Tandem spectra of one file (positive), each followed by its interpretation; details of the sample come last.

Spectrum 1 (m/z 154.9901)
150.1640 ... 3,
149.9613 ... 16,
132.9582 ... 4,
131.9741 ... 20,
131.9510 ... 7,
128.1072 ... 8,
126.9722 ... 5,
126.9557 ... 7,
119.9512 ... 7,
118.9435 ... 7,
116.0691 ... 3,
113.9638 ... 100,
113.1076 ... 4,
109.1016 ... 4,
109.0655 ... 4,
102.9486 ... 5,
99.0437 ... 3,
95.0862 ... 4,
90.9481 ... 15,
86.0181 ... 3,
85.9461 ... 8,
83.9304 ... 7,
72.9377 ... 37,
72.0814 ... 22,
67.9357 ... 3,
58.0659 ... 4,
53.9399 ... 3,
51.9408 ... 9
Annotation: Likely inorganic or metal-containing ion. Observed at 122 s.

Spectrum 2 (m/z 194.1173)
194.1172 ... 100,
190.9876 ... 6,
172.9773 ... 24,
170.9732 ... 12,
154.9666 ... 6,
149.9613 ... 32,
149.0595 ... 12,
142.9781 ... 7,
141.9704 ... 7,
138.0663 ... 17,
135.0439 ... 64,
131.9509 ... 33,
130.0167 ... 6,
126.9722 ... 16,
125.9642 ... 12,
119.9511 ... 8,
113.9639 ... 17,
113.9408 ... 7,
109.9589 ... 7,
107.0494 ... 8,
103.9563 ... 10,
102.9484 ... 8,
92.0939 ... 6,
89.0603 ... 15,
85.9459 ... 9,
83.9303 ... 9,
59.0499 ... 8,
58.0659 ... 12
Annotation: Composition C11H16NO2+; not identified further. A better scan would help confirm this. Observed at 128 s.

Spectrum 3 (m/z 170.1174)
149.9616 ... 7,
149.9403 ... 18,
148.9769 ... 35,
143.1499 ... 5,
142.1463 ... 34,
139.0184 ... 5,
131.9297 ... 10,
130.9664 ... 34,
128.1434 ... 15,
125.9612 ... 8,
121.0079 ... 4,
114.0917 ... 6 [C6H12NO+ (loss of C3H4O)],
113.1077 ... 6,
109.1016 ... 7 [C8H13+ (loss of CH3NO2)],
107.9509 ... 8,
101.1159 ... 9,
100.1124 ... 79 [C6H14N+ (loss of C3H2O2)],
100.0842 ... 5,
99.0808 ... 100 [C6H11O+ (loss of C3H5NO)],
90.9482 ... 4,
90.9037 ... 4,
89.9403 ... 9,
89.0715 ... 7,
84.9604 ... 6,
75.0641 ... 4,
74.0606 ... 81 [C3H8NO+ (loss of C6H8O)],
72.0815 ... 7 [C4H10N+ (loss of C5H6O2)],
58.0658 ... 21 [C3H8N+]
Annotation: Ion C9H16NO2+, likely [M+H]+ of C9H15NO2; structure open. Observed at 125 s.

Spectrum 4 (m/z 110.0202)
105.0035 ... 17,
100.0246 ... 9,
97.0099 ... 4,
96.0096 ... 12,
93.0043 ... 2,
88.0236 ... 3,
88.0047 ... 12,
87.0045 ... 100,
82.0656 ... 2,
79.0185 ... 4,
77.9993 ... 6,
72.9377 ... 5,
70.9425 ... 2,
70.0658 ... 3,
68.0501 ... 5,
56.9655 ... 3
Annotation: Reads as magnesium adduct ion (MgC2H4N3O+). Observed at 125 s.

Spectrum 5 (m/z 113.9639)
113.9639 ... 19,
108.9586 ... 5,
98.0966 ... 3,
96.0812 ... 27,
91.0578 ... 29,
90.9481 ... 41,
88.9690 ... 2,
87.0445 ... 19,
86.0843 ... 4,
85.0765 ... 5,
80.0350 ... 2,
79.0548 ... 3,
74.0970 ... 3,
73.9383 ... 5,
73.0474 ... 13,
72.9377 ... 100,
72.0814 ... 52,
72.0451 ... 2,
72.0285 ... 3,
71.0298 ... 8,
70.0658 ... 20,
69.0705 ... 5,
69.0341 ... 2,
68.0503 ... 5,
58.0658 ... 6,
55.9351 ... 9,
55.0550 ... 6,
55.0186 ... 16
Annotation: Reads as iron adduct ion (FeC2H4NO+). Observed at 117 s.

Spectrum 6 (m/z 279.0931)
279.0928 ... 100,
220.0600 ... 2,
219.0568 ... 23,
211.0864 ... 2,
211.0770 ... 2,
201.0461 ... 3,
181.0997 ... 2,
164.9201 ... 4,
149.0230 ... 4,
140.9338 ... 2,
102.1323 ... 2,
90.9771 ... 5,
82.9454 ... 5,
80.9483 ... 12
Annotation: Composition C18H16OP+; not identified further. A better scan would help confirm this. Observed at 116 s.

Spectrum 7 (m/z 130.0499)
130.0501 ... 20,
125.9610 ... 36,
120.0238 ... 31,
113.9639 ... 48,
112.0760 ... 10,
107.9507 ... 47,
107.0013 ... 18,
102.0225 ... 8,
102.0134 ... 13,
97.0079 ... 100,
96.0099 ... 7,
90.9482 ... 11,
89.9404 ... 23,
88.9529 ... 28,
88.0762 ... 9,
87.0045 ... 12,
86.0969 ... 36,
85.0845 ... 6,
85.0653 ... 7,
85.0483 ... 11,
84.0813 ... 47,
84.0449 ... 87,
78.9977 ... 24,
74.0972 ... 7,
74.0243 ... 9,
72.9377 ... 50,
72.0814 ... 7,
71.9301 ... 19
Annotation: Ion C5H8NO3+, likely [M+H]+ of C5H7NO3; structure open. Much of the strong signal is not assigned to this ion. Observed at 118 s.

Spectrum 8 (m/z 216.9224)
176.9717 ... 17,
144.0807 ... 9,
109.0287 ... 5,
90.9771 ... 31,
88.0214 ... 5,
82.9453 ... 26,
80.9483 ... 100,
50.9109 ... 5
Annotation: Reads as salt cluster ion (C2O2ClF3Na3+). Observed at 113 s.

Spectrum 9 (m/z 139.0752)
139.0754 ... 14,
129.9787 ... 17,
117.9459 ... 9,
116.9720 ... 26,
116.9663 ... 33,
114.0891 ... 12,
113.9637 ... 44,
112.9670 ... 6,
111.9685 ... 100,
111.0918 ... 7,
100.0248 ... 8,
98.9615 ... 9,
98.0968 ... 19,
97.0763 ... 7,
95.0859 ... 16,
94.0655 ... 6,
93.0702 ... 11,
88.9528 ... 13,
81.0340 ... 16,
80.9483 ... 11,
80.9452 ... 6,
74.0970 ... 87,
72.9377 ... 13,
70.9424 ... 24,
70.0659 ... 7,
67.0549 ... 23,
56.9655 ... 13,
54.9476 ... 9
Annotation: Ion C8H11O2+, likely [M+H]+ of C8H10O2; structure open. Much of the strong signal is not assigned to this ion. Observed at 130 s.

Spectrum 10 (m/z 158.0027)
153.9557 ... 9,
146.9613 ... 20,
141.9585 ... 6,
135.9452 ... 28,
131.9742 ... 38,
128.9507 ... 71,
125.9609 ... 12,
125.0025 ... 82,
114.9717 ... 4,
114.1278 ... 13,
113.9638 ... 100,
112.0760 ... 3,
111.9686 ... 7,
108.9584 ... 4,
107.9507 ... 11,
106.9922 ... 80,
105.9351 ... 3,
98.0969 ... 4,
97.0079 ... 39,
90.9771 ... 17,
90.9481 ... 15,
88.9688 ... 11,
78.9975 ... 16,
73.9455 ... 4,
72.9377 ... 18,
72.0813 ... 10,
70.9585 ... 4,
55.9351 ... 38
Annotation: Reads as iron adduct ion (FeC5H10O2+). A better scan would help confirm this. Observed at 124 s.

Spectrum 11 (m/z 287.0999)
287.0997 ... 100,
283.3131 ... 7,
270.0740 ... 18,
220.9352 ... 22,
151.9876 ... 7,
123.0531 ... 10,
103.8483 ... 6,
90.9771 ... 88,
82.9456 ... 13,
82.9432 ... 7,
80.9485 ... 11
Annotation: Composition C13H16N2NaO4+; not identified further. Much of the strong signal is not assigned to this ion. Observed at 114 s.

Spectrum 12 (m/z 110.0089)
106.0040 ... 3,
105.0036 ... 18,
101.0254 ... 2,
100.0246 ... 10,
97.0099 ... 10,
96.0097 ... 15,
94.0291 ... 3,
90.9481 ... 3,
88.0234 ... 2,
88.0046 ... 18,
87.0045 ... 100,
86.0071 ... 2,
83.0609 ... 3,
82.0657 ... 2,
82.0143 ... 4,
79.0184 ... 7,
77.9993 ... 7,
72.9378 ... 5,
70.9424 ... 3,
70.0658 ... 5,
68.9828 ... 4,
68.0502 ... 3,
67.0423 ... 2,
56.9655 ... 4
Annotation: Reads as magnesium adduct ion (MgC3H4NO2+). Observed at 114 s.

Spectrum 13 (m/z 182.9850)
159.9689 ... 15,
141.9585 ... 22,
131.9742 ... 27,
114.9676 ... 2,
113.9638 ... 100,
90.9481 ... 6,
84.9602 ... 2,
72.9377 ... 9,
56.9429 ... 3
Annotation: Likely inorganic or metal-containing ion. Observed at 127 s.

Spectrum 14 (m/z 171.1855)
171.1854 ... 10 [C10H23N2+ precursor],
150.0138 ... 4,
149.9611 ... 7,
149.9401 ... 18,
148.9768 ... 37,
148.0182 ... 4,
143.1498 ... 5,
142.1463 ... 40,
131.9297 ... 7,
130.9664 ... 35,
130.0079 ... 4,
128.1433 ... 9 [C8H18N+ (loss of C2H5N)],
125.9610 ... 5,
120.0237 ... 3,
113.1074 ... 10 [C6H13N2+ (loss of C4H10)],
109.1012 ... 4,
107.9506 ... 8,
101.1158 ... 6,
100.1124 ... 100 [C6H14N+ (loss of C4H9N)],
100.0841 ... 6,
99.0808 ... 7,
89.9404 ... 7,
89.0713 ... 14,
88.9531 ... 6,
86.0969 ... 3,
83.0861 ... 4 [C6H11+ (loss of C4H12N2)],
72.0814 ... 8 [C4H10N+ (loss of C6H13N)],
72.0450 ... 13
Annotation: Ion C10H23N2+, likely [M+H]+ of C10H22N2; structure open. Observed at 122 s.
Structure candidates for C10H22N2 [M+H]+, most likely first: 0.17 N,N,N',N'-tetraethylethene-1,2-diamine, CCN(C=CN(CC)CC)CC | 0.83 not listed

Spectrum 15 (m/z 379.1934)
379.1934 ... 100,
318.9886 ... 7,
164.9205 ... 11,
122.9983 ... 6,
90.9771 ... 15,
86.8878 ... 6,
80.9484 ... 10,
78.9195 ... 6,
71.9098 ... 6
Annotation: Composition C15H32NaO9+; not identified further. Another ion of the same compound would help confirm this. Observed at 118 s.

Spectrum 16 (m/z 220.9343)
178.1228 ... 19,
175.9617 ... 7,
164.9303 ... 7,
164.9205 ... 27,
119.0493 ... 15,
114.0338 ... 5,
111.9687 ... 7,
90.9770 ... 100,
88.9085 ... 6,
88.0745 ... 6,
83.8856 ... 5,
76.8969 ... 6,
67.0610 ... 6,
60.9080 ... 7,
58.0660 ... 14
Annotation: Likely inorganic or metal-containing ion. A better scan would help confirm this. Observed at 129 s.

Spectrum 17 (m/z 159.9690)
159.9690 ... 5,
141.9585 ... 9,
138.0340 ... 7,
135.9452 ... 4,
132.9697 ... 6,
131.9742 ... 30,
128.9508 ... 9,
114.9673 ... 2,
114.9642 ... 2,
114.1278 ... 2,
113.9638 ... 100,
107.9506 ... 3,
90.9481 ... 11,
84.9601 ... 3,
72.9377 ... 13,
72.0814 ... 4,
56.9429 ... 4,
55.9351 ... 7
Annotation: Likely inorganic or metal-containing ion. Observed at 122 s.

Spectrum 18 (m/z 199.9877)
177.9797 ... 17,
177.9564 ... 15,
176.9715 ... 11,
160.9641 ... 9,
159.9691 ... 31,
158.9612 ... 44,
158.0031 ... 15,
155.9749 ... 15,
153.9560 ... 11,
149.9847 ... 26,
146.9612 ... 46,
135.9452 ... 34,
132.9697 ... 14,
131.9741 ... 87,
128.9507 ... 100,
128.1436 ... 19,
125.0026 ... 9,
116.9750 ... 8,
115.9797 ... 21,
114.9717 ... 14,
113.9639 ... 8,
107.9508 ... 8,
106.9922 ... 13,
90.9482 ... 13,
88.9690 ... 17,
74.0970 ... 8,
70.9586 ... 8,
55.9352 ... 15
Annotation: Likely inorganic or metal-containing ion. Observed at 126 s.

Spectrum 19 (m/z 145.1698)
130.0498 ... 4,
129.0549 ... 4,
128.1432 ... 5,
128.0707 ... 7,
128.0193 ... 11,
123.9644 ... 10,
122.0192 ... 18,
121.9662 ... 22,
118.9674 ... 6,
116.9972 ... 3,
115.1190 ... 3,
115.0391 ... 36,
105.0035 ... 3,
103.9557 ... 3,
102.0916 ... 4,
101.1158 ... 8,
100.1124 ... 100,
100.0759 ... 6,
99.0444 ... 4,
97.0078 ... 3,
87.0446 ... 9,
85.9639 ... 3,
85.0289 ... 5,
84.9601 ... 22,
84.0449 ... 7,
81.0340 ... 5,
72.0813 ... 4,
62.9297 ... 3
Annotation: Ion C8H21N2+, likely [M+H]+ of C8H20N2; structure open. Much of the strong signal is not assigned to this ion. Observed at 116 s.

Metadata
Source: Homo sapiens
Mass spectrometer: Q Exactive
Material: blood plasma
Study: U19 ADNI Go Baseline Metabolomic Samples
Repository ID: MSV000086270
